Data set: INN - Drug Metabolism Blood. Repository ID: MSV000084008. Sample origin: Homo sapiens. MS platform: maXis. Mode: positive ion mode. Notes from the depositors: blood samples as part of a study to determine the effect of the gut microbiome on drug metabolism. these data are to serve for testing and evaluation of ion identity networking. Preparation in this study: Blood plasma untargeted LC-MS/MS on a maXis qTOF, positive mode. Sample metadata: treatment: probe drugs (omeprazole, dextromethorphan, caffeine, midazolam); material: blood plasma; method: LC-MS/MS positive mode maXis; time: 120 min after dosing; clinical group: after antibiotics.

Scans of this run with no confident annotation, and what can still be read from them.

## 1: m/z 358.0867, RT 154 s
strong (>30%): 358.0879 [C17H16N3O4S+ precursor]
medium (5-30%): 214.0547 [C9H12NO3S+]
weak (<5%): 167.0954 314.0981 [C16H16N3O2S+ loss of CO2] 184.1051 177.9971 196.0414 300.1093 201.1254 197.0536
-> Tentative composition C17H16N3O4S+. This scan alone may not settle the call. Confidence 0.85.
Ranked candidates for C17H17N3O5S [M+H-H2O]+: COc1ccc2nc(S(=O)Cc3ncc(C(=O)O)c(OC)c3C)[nH]c2c1: 30%; other: 70%

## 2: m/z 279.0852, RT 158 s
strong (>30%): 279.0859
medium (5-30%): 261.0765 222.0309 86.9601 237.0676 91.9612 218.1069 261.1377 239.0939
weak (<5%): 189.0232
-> Tentative composition C12H16NaO6+. This scan alone may not settle the call.

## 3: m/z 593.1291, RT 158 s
strong (>30%): 337.1429 513.1740 [C25H30NaO10+ loss of SO3] 338.1420
medium (5-30%): 417.0979 339.1518 319.1334 515.1842 514.1774 377.1236 418.1091
-> Tentative composition C25H30NaO13S+. Confidence 0.75.

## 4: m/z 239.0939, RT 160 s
strong (>30%): 239.0916 [C12H15O5+ precursor] 179.0695 [C10H11O3+ loss of C2H4O2] 193.0854 [C11H13O3+ loss of CH2O2]
medium (5-30%): 175.0736 221.0816 [C12H13O4+ loss of H2O] 180.0726 151.0382 [C8H7O3+ loss of C4H8O2] 166.0592
weak (<5%): 161.0580 170.0397
-> Ion C12H15O5+, likely [M+H]+ of C12H14O5; structure open. This scan alone may not settle the call. Confidence 0.91.
Ranked candidates for C12H14O5 [M+H]+: 3-carboxy-4-methyl-5-propylene-2-furanpropanoic acid, CC=Cc1oc(CCC(=O)O)c(C(=O)O)c1C: 32%; 3,4-dimethyl-5-carboxyethyl-2-furanacrylic acid, Cc1c(C=CC(=O)O)oc(CCC(=O)O)c1C: 13%; CC1=CC(=O)C(CC(=O)O)(CC(=O)O)C(C)=C1: 3%; CC1=CC=C(C)C(CC(=O)O)(CC(=O)O)C1=O: 3%; other: 49%

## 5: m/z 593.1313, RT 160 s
strong (>30%): 337.1438 513.1756 [C25H30NaO10+ loss of SO3]
medium (5-30%): 338.1482 514.1779 337.1009 417.1053 339.1585 515.1791 335.0247 378.1490
-> Tentative composition C25H30NaO13S+. Confidence 0.75.

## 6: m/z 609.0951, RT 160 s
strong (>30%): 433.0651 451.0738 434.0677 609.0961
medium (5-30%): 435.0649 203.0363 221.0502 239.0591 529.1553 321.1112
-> Ranked ion formulas (unconfirmed): C26H25O15S+, score 0.28. Precursor loses C6H8O6 to 433.0651.

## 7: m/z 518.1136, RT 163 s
strong (>30%): 518.1136 [C24H22ClFN3O7+ precursor] 324.0710 [C18H12ClFN3+] 342.0812 203.0351
medium (5-30%): 326.0687 325.0761 339.1617 344.0769 [C17H14NO7+] 345.0841 228.0371
-> [M+H]+ of C24H21ClFN3O7; a weak lead is 1-hydroxymidazolam beta-glucuronide, O=C(O)C1OC(OCc2ncc3n2-c2ccc(Cl)cc2C(c2ccccc2F)=NC3)C(O)C(O)C1O or something close to it. Likely class: Benzodiazepines. Confidence 0.62.
Ranked candidates for C24H21ClFN3O7 [M+H]+: 1-hydroxymidazolam beta-glucuronide, O=C(O)C1OC(OCc2ncc3n2-c2ccc(Cl)cc2C(c2ccccc2F)=NC3)C(O)C(O)C1O: 62%; 4-hydroxymidazolam beta-glucuronide, Cc1ncc2n1-c1ccc(Cl)cc1C(c1ccccc1F)=NC2OC1OC(C(=O)O)C(O)C(O)C1O: 5%; other: 33%

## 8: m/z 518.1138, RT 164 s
strong (>30%): 518.1143 [C24H22ClFN3O7+ precursor] 324.0704 342.0838 [C18H14ClFN3O+]
medium (5-30%): 326.0672 339.1551 325.0692 203.0379 344.0791 343.0884
weak (<5%): 297.0588
-> [M+H]+ of C24H21ClFN3O7; a weak lead is 1-hydroxymidazolam beta-glucuronide, O=C(O)C1OC(OCc2ncc3n2-c2ccc(Cl)cc2C(c2ccccc2F)=NC3)C(O)C(O)C1O or something close to it. Likely class: Benzodiazepines. Confidence 0.63.
Ranked candidates for C24H21ClFN3O7 [M+H]+: 1-hydroxymidazolam beta-glucuronide, O=C(O)C1OC(OCc2ncc3n2-c2ccc(Cl)cc2C(c2ccccc2F)=NC3)C(O)C(O)C1O: 63%; 4-hydroxymidazolam beta-glucuronide, Cc1ncc2n1-c1ccc(Cl)cc1C(c1ccccc1F)=NC2OC1OC(C(=O)O)C(O)C(O)C1O: 5%; other: 32%
